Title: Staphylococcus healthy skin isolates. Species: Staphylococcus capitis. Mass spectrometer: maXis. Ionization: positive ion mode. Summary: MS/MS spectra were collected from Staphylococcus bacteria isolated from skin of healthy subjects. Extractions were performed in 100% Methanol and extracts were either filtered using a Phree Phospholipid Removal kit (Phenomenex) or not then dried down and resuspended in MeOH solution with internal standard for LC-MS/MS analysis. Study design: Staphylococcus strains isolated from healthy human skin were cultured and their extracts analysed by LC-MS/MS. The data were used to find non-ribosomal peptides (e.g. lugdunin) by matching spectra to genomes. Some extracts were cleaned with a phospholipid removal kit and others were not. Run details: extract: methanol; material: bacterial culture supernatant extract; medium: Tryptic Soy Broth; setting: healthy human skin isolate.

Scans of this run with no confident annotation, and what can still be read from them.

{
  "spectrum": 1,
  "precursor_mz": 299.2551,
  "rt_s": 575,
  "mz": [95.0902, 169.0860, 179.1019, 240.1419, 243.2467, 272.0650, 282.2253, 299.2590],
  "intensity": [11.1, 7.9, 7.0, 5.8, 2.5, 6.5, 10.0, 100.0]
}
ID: Ion formula probably C18H35O3+. A better scan would help confirm this.

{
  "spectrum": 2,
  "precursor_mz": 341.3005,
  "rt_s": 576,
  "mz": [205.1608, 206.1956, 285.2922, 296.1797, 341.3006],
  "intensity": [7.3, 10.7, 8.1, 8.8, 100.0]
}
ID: Ion formula probably C21H41O3+. May be an in-source fragment.

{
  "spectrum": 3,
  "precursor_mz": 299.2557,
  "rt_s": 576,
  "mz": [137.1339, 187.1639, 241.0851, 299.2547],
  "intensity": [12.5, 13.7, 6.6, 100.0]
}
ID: Ion formula probably C18H35O3+.

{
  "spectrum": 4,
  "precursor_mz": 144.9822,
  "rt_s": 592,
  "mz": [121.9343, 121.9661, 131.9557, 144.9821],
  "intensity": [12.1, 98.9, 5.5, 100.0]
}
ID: Ion formula C5H2N2NaS+; adduct and structure open. A better scan would help confirm this. Some main peaks are unassigned, so the spectrum may be mixed.

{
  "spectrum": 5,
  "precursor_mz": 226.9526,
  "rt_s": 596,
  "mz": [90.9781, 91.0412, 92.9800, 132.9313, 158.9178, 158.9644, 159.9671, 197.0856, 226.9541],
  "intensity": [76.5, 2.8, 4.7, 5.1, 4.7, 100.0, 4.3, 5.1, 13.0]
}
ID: Reads as salt cluster ion (C3HO4F3Na3+). A better scan would help confirm this.

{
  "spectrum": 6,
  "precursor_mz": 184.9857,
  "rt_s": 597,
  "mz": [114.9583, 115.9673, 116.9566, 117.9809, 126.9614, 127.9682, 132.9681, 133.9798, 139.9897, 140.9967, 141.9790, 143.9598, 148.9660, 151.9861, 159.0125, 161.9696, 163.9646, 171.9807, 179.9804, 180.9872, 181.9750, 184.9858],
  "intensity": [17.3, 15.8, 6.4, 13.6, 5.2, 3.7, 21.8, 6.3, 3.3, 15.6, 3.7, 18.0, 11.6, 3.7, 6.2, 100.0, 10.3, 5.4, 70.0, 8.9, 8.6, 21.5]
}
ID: Likely inorganic or metal-containing ion. A better scan would help confirm this.

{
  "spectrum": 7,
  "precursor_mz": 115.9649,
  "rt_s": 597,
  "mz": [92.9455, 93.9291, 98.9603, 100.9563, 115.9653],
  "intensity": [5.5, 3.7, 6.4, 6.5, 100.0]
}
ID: Likely inorganic or metal-containing ion. A better scan would help confirm this.

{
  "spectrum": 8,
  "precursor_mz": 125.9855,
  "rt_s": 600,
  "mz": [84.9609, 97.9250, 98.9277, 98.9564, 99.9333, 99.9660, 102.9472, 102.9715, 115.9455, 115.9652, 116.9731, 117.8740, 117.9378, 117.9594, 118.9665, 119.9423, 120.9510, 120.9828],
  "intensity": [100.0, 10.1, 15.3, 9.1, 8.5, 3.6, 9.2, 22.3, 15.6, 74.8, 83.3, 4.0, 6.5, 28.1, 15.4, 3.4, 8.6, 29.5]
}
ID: Likely inorganic or metal-containing ion.
